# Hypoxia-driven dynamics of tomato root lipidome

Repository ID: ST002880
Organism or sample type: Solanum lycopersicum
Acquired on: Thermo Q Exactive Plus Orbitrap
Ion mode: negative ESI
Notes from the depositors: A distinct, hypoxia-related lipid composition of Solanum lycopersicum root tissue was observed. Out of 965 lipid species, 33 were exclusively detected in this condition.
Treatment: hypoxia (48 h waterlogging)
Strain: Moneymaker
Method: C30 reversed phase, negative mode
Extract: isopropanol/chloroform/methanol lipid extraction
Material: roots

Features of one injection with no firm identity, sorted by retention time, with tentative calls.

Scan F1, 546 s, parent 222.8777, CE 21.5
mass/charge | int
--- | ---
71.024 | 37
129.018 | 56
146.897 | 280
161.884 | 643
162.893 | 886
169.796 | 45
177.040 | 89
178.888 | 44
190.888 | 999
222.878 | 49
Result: Reads as inorganic or metal-containing ion.

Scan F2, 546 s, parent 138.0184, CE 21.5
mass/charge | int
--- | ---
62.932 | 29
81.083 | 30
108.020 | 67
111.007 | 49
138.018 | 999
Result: Reads as inorganic or metal-containing ion. This scan alone may not settle the call.

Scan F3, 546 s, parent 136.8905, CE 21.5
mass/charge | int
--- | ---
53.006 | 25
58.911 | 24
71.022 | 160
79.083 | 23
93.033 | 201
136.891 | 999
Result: Reads as inorganic or metal-containing ion. This scan alone may not settle the call.

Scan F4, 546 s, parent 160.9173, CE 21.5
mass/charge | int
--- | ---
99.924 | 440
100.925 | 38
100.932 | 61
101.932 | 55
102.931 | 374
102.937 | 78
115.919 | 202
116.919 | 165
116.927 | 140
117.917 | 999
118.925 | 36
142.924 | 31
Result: Reads as inorganic or metal-containing ion. The spectrum may be mixed.

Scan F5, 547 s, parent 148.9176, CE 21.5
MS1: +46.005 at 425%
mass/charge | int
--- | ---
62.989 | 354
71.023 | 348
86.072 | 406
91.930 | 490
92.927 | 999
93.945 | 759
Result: Reads as inorganic or metal-containing ion. This scan alone may not settle the call.

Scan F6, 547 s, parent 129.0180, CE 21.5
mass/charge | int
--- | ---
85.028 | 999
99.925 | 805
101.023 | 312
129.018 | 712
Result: Reads as inorganic or metal-containing ion. This scan alone may not settle the call. The spectrum may be mixed.

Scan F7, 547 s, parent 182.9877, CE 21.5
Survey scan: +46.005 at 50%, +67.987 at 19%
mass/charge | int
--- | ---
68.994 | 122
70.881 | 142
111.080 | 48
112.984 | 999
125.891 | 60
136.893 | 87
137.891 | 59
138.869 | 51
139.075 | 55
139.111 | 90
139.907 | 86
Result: Reads as inorganic or metal-containing ion.

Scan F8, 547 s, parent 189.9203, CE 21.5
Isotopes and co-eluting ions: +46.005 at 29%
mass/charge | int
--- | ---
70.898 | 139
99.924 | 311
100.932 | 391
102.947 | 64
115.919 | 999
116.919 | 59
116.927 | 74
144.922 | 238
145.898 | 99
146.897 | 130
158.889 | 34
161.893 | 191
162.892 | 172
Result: Reads as inorganic or metal-containing ion.

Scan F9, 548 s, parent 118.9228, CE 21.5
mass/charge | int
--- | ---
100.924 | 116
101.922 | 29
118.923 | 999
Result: Reads as inorganic or metal-containing ion. This scan alone may not settle the call. The spectrum may be mixed.

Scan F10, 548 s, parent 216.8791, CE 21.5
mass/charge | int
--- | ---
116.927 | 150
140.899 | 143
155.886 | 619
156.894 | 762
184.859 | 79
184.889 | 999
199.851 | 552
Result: Reads as inorganic or metal-containing ion. The spectrum may be mixed.

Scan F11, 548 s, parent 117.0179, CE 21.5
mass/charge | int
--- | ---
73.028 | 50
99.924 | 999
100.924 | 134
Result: Reads as inorganic or metal-containing ion. The spectrum may be mixed.

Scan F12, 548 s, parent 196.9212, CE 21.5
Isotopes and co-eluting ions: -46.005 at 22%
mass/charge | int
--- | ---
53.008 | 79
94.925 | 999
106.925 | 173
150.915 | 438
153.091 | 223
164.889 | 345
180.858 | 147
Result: Reads as inorganic or metal-containing ion.

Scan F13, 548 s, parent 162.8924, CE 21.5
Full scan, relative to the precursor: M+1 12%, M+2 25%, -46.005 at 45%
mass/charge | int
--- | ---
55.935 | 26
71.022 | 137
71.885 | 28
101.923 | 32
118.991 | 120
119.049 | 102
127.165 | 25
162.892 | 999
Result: Reads as inorganic or metal-containing ion. This scan alone may not settle the call.

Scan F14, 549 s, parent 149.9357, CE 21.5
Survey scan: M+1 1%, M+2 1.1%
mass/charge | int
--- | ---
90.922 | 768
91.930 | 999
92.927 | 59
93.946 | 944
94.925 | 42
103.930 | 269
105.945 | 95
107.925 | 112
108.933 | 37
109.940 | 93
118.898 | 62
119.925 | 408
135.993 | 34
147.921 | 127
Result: Reads as inorganic or metal-containing ion.

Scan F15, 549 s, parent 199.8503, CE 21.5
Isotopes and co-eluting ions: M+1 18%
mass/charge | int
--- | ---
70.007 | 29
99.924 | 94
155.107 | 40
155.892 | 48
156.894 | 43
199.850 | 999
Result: Reads as inorganic or metal-containing ion.

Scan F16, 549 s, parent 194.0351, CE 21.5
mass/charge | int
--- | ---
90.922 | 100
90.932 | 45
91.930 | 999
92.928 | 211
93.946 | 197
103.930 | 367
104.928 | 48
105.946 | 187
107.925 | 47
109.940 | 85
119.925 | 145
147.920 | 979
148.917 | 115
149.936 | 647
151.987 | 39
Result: Reads as inorganic or metal-containing ion. The spectrum may be mixed.

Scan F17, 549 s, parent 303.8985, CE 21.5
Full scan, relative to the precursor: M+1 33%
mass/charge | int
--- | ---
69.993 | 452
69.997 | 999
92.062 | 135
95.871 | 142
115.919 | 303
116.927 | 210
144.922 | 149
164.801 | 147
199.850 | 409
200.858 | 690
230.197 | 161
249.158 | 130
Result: Reads as inorganic or metal-containing ion.

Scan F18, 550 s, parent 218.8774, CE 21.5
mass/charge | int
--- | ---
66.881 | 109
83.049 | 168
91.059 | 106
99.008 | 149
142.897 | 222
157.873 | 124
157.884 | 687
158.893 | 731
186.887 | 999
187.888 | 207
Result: Reads as inorganic or metal-containing ion.

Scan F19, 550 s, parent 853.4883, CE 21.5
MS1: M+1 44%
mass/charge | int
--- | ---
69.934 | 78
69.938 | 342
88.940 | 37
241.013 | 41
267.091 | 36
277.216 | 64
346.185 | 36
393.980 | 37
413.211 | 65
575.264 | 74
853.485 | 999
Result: Best ion formula, uncertain: C45H74O13P-.

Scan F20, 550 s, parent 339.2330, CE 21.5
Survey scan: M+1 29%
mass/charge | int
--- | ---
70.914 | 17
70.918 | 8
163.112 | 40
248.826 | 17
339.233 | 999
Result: Tentatively 2,2`-Methylenebis(6-tert-butyl-p-cresol), Cc1cc(Cc2cc(C)cc(C(C)(C)C)c2O)c(O)c(C(C)(C)C)c1 or a related isomer (C23H32O2, [M-H]-).

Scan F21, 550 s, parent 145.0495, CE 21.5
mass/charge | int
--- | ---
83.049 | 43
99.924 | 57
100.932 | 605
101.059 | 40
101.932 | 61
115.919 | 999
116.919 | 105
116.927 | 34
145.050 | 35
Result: Reads as inorganic or metal-containing ion. The spectrum may be mixed.

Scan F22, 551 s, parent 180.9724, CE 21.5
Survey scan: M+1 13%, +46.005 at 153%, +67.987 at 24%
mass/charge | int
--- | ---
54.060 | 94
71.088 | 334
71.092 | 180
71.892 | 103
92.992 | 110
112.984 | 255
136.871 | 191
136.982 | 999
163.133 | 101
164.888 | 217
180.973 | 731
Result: Reads as inorganic or metal-containing ion.
